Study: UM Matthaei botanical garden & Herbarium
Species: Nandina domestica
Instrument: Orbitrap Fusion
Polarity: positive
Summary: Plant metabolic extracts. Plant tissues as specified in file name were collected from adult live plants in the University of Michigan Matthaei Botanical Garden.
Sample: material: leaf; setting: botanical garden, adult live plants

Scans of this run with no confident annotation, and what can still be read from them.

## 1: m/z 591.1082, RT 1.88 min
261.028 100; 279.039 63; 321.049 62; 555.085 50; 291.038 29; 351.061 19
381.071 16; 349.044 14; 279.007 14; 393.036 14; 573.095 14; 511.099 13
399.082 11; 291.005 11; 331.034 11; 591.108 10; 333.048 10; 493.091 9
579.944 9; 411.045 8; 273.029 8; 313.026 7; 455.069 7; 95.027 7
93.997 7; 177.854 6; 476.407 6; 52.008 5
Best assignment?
Neutral losses: 2 H2O to 555.085. Tentative formulas, best first: C18H28N2O18P+ (score 0.10, explains 97%). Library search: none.

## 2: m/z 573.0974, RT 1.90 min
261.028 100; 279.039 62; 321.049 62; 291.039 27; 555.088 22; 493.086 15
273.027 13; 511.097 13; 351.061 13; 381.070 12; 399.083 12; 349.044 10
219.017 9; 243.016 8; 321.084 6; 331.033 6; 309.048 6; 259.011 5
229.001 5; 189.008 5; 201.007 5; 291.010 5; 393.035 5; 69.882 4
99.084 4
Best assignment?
Neutral losses: H2O to 555.088. Tentative formulas, best first: C18H26N2O17P+ (score 0.12, explains 97%). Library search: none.

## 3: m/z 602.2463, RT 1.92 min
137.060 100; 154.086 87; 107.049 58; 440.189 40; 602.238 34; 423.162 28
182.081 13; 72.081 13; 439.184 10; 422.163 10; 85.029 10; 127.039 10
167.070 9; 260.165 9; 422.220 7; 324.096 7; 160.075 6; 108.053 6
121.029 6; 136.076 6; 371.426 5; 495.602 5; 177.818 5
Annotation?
Best ion formula, uncertain: C27H40NO14+. This scan alone may not settle the call.
Peak assignments: m/z 602.238 precursor; m/z 439.184 C21H29NO9+•; m/z 422.220 C22H32NO7+ (C5H8O7 lost); m/z 260.165 C16H22NO2+; m/z 182.081 C9H12NO3+; m/z 167.070 C9H11O3+; m/z 160.075 C10H10NO+; m/z 154.086 C8H12NO2+; m/z 137.060 C8H9O2+; m/z 127.039 C6H7O3+; m/z 121.029 C7H5O2+; m/z 107.049 C7H7O+; m/z 85.029 C4H5O2+

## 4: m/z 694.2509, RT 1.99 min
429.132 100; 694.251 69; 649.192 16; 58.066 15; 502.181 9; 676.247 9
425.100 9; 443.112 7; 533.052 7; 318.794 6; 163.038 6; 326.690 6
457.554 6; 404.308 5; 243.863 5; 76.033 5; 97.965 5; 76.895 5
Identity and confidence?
Neutral losses: C2H7N to 649.192. By mass alone: 58.066 C3H8N+. Tentative formulas, best first: C34H42ClN3NaO9+ (score 0.10, explains 63%). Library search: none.

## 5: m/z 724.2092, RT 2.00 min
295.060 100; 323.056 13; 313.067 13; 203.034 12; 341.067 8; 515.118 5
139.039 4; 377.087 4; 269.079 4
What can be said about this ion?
C32H38NO18+; most likely C32H34O18 as [M+NH4]+. No structure assigned.
Structure candidates for C32H34O18 [M+NH4]+, most likely first: O=C(OC1CC(O)(C(=O)O)CC(O)C1O)C1=Cc2cc(O)c(O)cc2C(c2ccc(O)c(O)c2)C1C(=O)OC1CC(O)(C(=O)O)CC(O)C1O, p=15%; O=C(C=Cc1cc(O)c2c(c1)C(C(=O)OC1CC(O)(C(=O)O)CC(O)C1O)C(c1ccc(O)c(O)c1)O2)OC1CC(O)(C(=O)O)CC(O)C1O, p=6%; O=C(C=Cc1ccc(O)c2c1C(C(=O)OC1CC(O)(C(=O)O)CC(O)C1O)C(c1ccc(O)c(O)c1)O2)OC1CC(O)(C(=O)O)CC(O)C1O, p=4%; O=C(C=Cc1cc(O)c2c(c1)C(c1ccc(O)c(O)c1)C(C(=O)OC1CC(O)(C(=O)O)CC(O)C1O)O2)OC1CC(O)(C(=O)O)CC(O)C1O, p=4%; none of these, p=71%
Peak assignments: m/z 515.118 C25H23O12+; m/z 341.067 C18H13O7+; m/z 323.056 C18H11O6+; m/z 295.060 C17H11O5+; m/z 203.034 C11H7O4+

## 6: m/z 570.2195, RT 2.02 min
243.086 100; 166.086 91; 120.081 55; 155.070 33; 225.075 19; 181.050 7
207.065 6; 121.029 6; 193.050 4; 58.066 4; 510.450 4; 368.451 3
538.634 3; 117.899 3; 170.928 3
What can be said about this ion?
Tentative formulas, best first: C26H36NO13+ (score 0.84, explains 84%). Top candidate: [M+NH4]+ of C26H32O13. If C26H36NO13+: peaks explained: 243.086 C11H15O6+, 225.075 C11H13O5+, 207.065 C11H11O4+, 193.050 C10H9O4+, 181.050 C9H9O4+, 166.086 C9H12NO2+, 155.070 C8H11O3+, 121.029 C7H5O2+. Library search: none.

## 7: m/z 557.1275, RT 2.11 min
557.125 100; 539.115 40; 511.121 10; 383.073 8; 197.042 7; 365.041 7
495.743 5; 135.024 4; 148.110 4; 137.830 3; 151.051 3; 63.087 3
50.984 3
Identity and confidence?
Best ion formula, uncertain: C25H26NaO13+.
Peak assignments: m/z 557.125 precursor; m/z 539.115 C25H24NaO12+ (H2O lost); m/z 511.121 C24H24NaO11+ (CH2O2 lost); m/z 383.073 C18H16NaO8+ (C7H10O5 lost); m/z 197.042 C7H10NaO5+; m/z 50.984 CNaO+

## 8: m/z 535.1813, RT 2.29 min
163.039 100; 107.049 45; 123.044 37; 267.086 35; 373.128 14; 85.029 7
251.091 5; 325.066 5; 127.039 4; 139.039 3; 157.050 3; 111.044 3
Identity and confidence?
C26H31O12+; most likely C26H30O12 as [M+H]+. No structure assigned.
Peak assignments: m/z 373.128 C20H21O7+ (C6H10O5 lost); m/z 267.086 C13H15O6+; m/z 251.091 C13H15O5+; m/z 163.039 C9H7O3+; m/z 127.039 C6H7O3+; m/z 123.044 C7H7O2+; m/z 107.049 C7H7O+; m/z 85.029 C4H5O2+

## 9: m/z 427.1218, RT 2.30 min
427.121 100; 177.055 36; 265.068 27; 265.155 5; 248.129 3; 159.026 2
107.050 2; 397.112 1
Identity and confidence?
C17H24NaO11+; most likely C17H24O11 as [M+Na]+. No structure assigned.
Peak assignments: m/z 427.121 precursor; m/z 265.068 C11H14NaO6+ (C6H10O5 lost); m/z 177.055 C10H9O3+; m/z 159.026 C4H8NaO5+; m/z 107.050 C7H7O+

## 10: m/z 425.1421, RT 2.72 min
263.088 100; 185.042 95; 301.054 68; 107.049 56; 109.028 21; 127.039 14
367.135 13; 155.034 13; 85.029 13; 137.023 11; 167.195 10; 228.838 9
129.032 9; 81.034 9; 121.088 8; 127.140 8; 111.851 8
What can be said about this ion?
C18H26NaO10+; most likely C18H26O10 as [M+Na]+. No structure assigned.
Peak assignments: m/z 301.054 C10H14NaO9+ (C8H12O lost); m/z 263.088 C12H16NaO5+ (C6H10O5 lost); m/z 185.042 C6H10NaO5+; m/z 155.034 C7H7O4+; m/z 137.023 C7H5O3+; m/z 129.032 C7H6NaO+; m/z 127.039 C6H7O3+; m/z 109.028 C6H5O2+; m/z 107.049 C7H7O+; m/z 85.029 C4H5O2+; m/z 81.034 C5H5O+

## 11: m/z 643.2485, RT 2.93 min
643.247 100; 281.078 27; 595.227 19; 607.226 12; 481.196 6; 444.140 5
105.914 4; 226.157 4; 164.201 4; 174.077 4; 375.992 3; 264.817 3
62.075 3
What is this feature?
Neutral losses: 2 H2O to 607.226, C6H10O5 to 481.196. Tentative formulas, best first: C30H40N2NaO12+ (score 0.12, explains 76%). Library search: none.

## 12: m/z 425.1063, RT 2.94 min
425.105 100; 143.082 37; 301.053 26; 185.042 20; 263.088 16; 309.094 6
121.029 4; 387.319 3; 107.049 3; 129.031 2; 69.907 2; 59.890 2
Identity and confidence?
By mass alone: 143.082 C6H11N2O2+, 107.049 C7H7O+. No formula scored well. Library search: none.

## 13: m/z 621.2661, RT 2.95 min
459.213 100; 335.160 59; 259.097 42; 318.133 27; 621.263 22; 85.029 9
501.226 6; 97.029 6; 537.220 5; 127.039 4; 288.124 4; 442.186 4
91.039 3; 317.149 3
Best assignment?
Neutral losses: C6H10O5 to 459.213. By mass alone: 97.029 C5H5O2+, 85.029 C4H5O2+. Tentative formulas, best first: C30H41N2O12+ (score 0.12, explains 87%). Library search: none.

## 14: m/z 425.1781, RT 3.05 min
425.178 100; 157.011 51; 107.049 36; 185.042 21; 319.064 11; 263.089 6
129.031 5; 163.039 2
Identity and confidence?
By mass alone: 107.049 C7H7O+. Tentative formulas, best first: C19H30NaO9+ (score 0.50, explains 79%); C25H29O4S+ (score 0.39, explains 72%). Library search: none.

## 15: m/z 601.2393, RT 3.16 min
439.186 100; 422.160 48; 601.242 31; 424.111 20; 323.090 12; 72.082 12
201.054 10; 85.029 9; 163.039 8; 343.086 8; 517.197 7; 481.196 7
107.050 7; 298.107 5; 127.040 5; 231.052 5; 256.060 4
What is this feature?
Neutral losses: C6H10O5 to 439.186. By mass alone: 127.040 C6H7O3+, 107.050 C7H7O+, 85.029 C4H5O2+, 72.082 C4H10N+. No formula scored well. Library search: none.

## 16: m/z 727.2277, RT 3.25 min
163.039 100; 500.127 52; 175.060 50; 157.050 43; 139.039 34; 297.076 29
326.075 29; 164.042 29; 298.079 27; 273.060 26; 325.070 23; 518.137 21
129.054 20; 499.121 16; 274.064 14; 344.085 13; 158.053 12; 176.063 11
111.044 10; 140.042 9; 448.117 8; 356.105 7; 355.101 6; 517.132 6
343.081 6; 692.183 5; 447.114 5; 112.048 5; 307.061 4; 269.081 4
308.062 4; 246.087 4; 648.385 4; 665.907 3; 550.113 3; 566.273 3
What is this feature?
Composition C32H40NO18+; not identified further. The selected precursor is its M+1 isotope peak.
